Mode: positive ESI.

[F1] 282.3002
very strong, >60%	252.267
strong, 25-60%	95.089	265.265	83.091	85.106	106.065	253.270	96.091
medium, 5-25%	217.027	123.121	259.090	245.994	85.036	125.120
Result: No confident match or formula. It comes off at 5.6 min.

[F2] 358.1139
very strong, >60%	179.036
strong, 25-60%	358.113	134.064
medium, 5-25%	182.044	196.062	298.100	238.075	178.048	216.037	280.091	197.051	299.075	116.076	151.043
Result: Ion formula probably C15H20NO9+. It comes off at 0.6 min.
Peak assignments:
  179.036 C9H7O4+
  182.044 C8H8NO4+
  196.062 C9H10NO4+
  216.037 C4H10NO9+
  238.075 C11H12NO5+
  358.113 C15H20NO9+ (precursor)

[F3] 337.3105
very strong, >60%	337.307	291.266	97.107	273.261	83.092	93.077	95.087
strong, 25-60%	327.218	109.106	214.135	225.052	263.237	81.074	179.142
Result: Ion formula probably C22H41O2+. It comes off at 8.8 min.

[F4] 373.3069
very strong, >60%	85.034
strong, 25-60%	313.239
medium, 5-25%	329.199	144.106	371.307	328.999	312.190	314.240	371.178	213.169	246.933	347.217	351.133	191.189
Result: Ion formula probably C20H41N2O4+. It comes off at 5.6 min.

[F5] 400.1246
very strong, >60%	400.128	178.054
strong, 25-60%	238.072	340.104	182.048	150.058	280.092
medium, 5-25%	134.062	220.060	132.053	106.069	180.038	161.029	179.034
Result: Composition C17H22NO10+; not identified further. Another ion of the same compound would help confirm this. It comes off at 2.1 min.

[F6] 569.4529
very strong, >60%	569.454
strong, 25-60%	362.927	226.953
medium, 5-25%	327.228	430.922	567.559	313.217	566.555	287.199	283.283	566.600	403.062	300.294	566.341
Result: No confident match or formula. It comes off at 10.3 min.

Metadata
Species: Homo sapiens
Instrument: impact
Material: feces
Extract: ethanol-water (9:1)
Method: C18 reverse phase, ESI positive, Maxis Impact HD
Clinical group: healthy
Time: day 2
Data set: Malawi Legume Study
Repository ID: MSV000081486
